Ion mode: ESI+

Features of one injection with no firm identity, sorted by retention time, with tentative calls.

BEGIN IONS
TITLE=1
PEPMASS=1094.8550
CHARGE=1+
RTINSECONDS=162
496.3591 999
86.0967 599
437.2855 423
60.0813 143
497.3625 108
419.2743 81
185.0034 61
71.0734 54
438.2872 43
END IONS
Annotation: No formula scored well. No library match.

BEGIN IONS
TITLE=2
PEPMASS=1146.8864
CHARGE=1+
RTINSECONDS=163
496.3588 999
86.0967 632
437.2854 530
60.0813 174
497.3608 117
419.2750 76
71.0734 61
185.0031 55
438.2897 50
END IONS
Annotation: No formula scored well. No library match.

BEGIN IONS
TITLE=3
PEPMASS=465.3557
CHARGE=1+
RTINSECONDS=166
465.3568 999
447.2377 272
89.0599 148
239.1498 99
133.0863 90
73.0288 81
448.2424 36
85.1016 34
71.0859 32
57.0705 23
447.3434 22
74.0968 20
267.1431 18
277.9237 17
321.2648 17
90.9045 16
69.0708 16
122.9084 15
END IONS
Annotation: No formula scored well. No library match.

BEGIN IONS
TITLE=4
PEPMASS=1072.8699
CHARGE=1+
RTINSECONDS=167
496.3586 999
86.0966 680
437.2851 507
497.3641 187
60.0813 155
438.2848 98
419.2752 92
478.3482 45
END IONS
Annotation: No formula scored well. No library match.

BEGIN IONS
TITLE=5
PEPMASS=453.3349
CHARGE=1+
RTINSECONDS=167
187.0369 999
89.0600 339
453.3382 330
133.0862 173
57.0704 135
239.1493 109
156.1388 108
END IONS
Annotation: No formula scored well. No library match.

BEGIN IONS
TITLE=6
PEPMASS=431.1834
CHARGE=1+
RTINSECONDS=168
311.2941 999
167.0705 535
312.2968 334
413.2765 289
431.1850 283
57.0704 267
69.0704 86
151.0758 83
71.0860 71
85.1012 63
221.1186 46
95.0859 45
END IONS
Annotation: No formula scored well. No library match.

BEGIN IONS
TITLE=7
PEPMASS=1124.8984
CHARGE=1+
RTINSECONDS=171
496.3593 999 C35H46NO+
86.0967 867
437.2858 559 C32H37O+
60.0813 235
497.3588 165 C25H54O7P+
438.2882 76
419.2724 60
71.0734 54
454.1586 50
438.9505 45
327.8787 44
87.1000 44
END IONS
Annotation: Ion formula probably C69H123NO8P+.

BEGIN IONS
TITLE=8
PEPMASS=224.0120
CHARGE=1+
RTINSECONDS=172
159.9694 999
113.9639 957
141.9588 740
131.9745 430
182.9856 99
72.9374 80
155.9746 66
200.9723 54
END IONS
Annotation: Likely inorganic or metal-containing ion.
